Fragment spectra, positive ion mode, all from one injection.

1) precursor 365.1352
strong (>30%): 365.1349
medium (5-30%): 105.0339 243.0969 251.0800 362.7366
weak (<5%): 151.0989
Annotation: Tentative composition C20H22NaO5+. This scan alone may not settle the call. It comes off at 7.7 min.

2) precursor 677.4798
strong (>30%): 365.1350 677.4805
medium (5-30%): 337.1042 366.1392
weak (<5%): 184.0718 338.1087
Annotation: Tentative composition C34H70NaO11+. This ion alone may not settle the call. It comes off at 7.8 min.

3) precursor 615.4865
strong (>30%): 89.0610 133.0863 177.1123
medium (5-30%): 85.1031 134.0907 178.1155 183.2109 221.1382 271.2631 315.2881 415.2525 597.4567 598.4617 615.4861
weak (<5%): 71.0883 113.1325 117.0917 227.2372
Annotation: Fragments with one fitting formula: 89.0610 C4H9O2+, 85.1031 C6H13+. It comes off at 7.6 min.

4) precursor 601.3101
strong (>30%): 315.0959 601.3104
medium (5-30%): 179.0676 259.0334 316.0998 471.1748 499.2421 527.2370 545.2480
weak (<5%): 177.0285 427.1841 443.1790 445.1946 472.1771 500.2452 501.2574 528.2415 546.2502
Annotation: C28H51NaO10P+; most likely C28H51O10P as [M+Na]+. No structure assigned. It comes off at 8.3 min.

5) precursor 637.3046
strong (>30%): 393.0855 [C15H23O8P2+] 525.1793 [C25H35O8P2+] 581.2416 [C29H43O8P2+] 582.2444 637.3046 [C33H51O8P2+ precursor]
medium (5-30%): 147.1168 [C11H15+] 337.0233 394.0885 469.1166 [C21H27O8P2+] 526.1832 583.2468
weak (<5%): 239.0450 [C4H17O7P2+]
Annotation: Tentative composition C33H51O8P2+. It comes off at 8.3 min.

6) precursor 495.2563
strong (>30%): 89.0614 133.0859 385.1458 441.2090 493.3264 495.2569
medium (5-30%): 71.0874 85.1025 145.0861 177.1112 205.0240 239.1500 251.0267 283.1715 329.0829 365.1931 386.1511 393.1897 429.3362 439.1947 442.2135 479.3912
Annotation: Neutral losses: C4H8 to 439.1947. Fragments with one fitting formula: 89.0614 C4H9O2+, 85.1025 C6H13+, 71.0874 C5H11+. It comes off at 8.1 min.

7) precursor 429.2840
strong (>30%): 125.0967 [C8H13O+] 151.0756 [C9H11O2+] 179.0700 [C10H11O3+] 197.0803 [C10H13O4+] 225.0748 [C11H13O5+] 427.3377
medium (5-30%): 95.0840 107.0867 [C8H11+] 125.0618 [C7H9O2+] 126.1014 135.0814 [C9H11O+] 152.0787 153.0881 161.0601 [C10H9O2+] 169.0864 [C9H13O3+] 180.0746 207.0651 [C11H11O4+] 207.1349 208.0686 226.0804
weak (<5%): 105.0691 [C8H9+] 243.0876 [C11H15O6+]
Annotation: C23H41O7+; most likely C23H40O7 as [M+H]+. No structure assigned. This scan alone may not settle the call. It comes off at 7.9 min.

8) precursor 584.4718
strong (>30%): 89.0609 [C4H9O2+] 133.0859 [C6H13O3+] 177.1122 [C8H17O4+]
medium (5-30%): 71.0864 [C5H11+] 85.1023 [C6H13+] 97.1005 [C7H13+] 113.1332 [C8H17+] 117.0910 [C6H13O2+] 134.0892 155.1803 [C11H23+] 178.1171 197.0822 [C10H13O4+] 197.2263 [C14H29+] 221.1391 [C10H21O5+] 241.2522 [C16H33O+] 267.1570 285.2769 [C18H37O2+] 371.2259 [C16H35O9+] 395.2062 558.0187 567.4489 [C30H63O9+] 568.4467 [C29H62NO9+]
Annotation: [M+NH4]+ of C30H62O9; a weak lead is CCCCCCCCCCCCCCOCCOCCOCCOCCOCCOCCOCCOCCO or something close to it. Class: Organooxygen compounds. It comes off at 8.1 min.
Structure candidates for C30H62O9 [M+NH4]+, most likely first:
  59% CCCCCCCCCCCCCCOCCOCCOCCOCCOCCOCCOCCOCCO
  41% none of these

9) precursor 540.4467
strong (>30%): 89.0607 115.0761 [C6H11O2+] 133.0861 177.1120
medium (5-30%): 71.0882 85.1013 [C6H13+] 97.1019 [C7H13+] 121.0663 [C8H9O+] 127.1495 [C9H19+] 134.0889 163.0753 [C10H11O2+] 197.2228 221.1379 283.1751 [C12H27O7+] 285.2769 [C18H37O2+] 327.1980 329.3027 330.3038 387.2293 435.3705 [C24H51O6+] 497.2770 523.4171 [C28H59O8+]
Annotation: [M+NH4]+ of C28H58O8; a weak lead is CCCCCCCCCCCCCCOCCOCCOCCOCCOCCOCCOCCO or something close to it. Class: Organooxygen compounds. This scan alone may not settle the call. It comes off at 8.1 min.
Structure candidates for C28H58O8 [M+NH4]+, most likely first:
  53% CCCCCCCCCCCCCCOCCOCCOCCOCCOCCOCCOCCO
  47% none of these

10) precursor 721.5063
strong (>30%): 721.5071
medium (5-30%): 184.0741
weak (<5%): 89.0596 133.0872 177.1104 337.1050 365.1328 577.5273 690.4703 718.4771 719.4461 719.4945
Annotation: Neutral losses: CH5N to 690.4703. Fragments with one fitting formula: 89.0596 C4H9O2+. It comes off at 8.1 min.

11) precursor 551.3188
strong (>30%): 551.3182 [C28H48NaO9+ precursor]
medium (5-30%): 133.0868 [C6H13O3+] 449.2540 477.2451 [C24H38NaO8+] 549.3006
weak (<5%): 85.1011 [C6H13+] 89.0612 [C4H9O2+] 138.9997 [C4H4NaO4+] 177.1125 [C8H17O4+] 211.2453 [C15H31+] 250.1454 395.2027 [C19H32NaO7+] 421.1852 [C20H30NaO8+] 450.2555 451.2643 [C23H40NaO7+] 452.2691 478.2496 493.2362 495.2568 [C24H40NaO9+] 537.4406 549.2483 549.3787
Annotation: Tentative composition C28H48NaO9+. This ion alone may not settle the call. It comes off at 8.4 min.

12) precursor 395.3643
strong (>30%): 133.1006 [C10H13+] 145.1016 [C11H13+] 147.1163 [C11H15+] 159.1171 [C12H15+] 395.3662 [C29H47+ precursor]
medium (5-30%): 81.0715 [C6H9+] 91.0553 [C7H7+] 95.0867 [C7H11+] 105.0707 [C8H9+] 107.0867 [C8H11+] 109.1015 [C8H13+] 117.0715 [C9H9+] 119.0863 [C9H11+] 123.1162 [C9H15+] 131.0861 [C10H11+] 135.1174 [C10H15+] 157.1014 [C12H13+] 161.1317 [C12H17+] 173.1321 [C13H17+] 185.1330 [C14H17+] 199.1476 [C15H19+] 213.1636 [C16H21+]
Annotation: Tentative composition C29H47+. Class: Steroids and steroid derivatives. It comes off at 7.8 min.
Structure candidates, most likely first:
  19% Ikshusterol, CCC(CCC(C)C1CCC2C3C(O)C=C4CC(O)CCC4(C)C3CCC12C)C(C)C as [M+H-2H2O]+
  4% Stigmast-4-ene-3,6-diol, CCC(CCC(C)C1CCC2C3CC(O)C4=CC(O)CCC4(C)C3CCC12C)C(C)C as [M+H-2H2O]+
  4% CCC(CCC(C)C1CCC2C3C=CC4=CC=CCC4(C)C3CCC12C)C(C)C as [M+H]+
  73% none of these

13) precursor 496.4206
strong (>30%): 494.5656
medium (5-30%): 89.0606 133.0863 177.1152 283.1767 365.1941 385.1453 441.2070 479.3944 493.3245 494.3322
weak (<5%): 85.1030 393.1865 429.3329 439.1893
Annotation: Tentative composition C26H58NO7+. Some main peaks are unassigned, so the spectrum may be mixed. It comes off at 8.1 min.

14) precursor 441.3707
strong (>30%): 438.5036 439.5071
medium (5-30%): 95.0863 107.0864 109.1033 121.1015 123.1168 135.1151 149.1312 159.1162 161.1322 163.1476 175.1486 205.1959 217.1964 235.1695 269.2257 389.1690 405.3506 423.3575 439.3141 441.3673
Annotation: Composition C30H49O2+; not identified further. This scan alone may not settle the call. Some main peaks are unassigned, so the spectrum may be mixed. It comes off at 8.4 min.

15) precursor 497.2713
strong (>30%): 497.2717 [C24H42NaO9+ precursor]
medium (5-30%): 441.2076 [C20H34NaO9+] 494.5659 495.5697
weak (<5%): 71.0887 89.0616 [C4H9O2+] 133.0860 [C6H13O3+] 161.1298 177.1116 [C8H17O4+] 261.1086 [C13H18NaO4+] 283.1709 293.1344 [C14H22NaO5+] 367.1333 367.2093 385.1393 395.2042 396.2173 423.1985 [C20H32NaO8+] 442.2082 479.4009 494.3138 495.3440
Annotation: Tentative composition C24H42NaO9+. This scan alone may not settle the call. It comes off at 7.7 min.

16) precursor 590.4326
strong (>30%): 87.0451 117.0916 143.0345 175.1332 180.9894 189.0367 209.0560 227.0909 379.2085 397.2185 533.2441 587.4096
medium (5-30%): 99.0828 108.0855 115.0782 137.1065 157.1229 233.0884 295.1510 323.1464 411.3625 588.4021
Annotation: Fragments with one fitting formula: 87.0451 C4H7O2+. It comes off at 8.4 min.

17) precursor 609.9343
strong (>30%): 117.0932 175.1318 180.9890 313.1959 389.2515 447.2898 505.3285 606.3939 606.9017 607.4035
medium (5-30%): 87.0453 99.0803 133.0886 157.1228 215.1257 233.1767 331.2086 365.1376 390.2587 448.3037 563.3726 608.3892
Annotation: Fragments with one fitting formula: 117.0932 C6H13O2+, 87.0453 C4H7O2+. It comes off at 8.4 min.

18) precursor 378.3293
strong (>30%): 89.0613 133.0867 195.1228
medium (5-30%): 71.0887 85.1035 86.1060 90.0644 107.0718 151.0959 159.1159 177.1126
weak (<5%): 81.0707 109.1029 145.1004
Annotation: Fragments with one fitting formula: 89.0613 C4H9O2+, 85.1035 C6H13+. It comes off at 7.6 min.

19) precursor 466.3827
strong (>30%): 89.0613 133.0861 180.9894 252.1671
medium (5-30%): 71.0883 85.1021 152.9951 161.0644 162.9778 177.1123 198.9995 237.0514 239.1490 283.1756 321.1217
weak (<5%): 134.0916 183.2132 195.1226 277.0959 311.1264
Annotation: Fragments with one fitting formula: 89.0613 C4H9O2+, 85.1021 C6H13+. It comes off at 7.5 min.

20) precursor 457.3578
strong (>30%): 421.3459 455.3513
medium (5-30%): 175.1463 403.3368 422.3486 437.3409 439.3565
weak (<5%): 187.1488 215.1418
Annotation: Tentative composition C30H47O3+. What was isolated is the M+2 isotope of that ion. It comes off at 8.1 min.

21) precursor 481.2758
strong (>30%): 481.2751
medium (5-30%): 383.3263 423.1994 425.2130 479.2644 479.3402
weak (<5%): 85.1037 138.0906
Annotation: Composition C24H42NaO8+; not identified further. This ion alone may not settle the call. It comes off at 8.3 min.

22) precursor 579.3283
strong (>30%): 180.9895 [C4H6O6P+] 234.9995 [C7H8O7P+] 262.9944 [C8H8O8P+]
medium (5-30%): 152.9948 [C3H6O5P+] 162.9787 [C4H4O5P+] 198.9997 [C4H8O7P+] 216.9892 [C7H6O6P+] 219.0046 [C7H8O6P+] 237.0519 [C8H14O6P+] 244.9837 [C8H6O7P+] 263.9981 319.0574 375.1195 393.1309 [C16H26O9P+] 449.1926 [C20H34O9P+]
weak (<5%): 281.0044
Annotation: Tentative composition C28H52O10P+. It comes off at 8.3 min.

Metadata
Organism or sample type: Homo sapiens
Acquired on: maXis
Preparation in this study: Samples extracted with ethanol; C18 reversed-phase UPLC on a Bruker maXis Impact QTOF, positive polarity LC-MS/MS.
Material: oral cavity swab
Method: C18 RP-UPLC maXis Impact positive mode
Clinical group: healthy late preterm infant
Keywords: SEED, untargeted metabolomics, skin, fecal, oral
